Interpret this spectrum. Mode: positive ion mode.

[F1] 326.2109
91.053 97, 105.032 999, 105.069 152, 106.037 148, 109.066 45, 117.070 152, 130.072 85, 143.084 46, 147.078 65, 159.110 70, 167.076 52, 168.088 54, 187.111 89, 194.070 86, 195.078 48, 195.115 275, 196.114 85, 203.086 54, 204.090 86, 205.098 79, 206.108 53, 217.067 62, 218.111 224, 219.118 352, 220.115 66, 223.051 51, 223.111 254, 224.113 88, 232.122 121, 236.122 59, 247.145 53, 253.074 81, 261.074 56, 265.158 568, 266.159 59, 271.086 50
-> Best ion formula, uncertain: C21H28NO2+. Retention 280 s.
Assigned peaks: 265.158: C19H21O+ | 247.145: C19H19+ | 232.122: C18H16+• | 223.111: C16H15O+ | 195.115: C15H15+ | 195.078: C14H11O+ | 187.111: C13H15O+ | 117.070: C9H9+ | 105.069: C8H9+ | 105.032: C7H5O+ | 91.053: C7H7+

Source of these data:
Organism: Homo sapiens
Acquired on: maXis
Study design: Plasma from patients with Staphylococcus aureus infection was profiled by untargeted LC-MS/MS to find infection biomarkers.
Sample metadata: material: plasma
Project: S aureus infection biomarkers
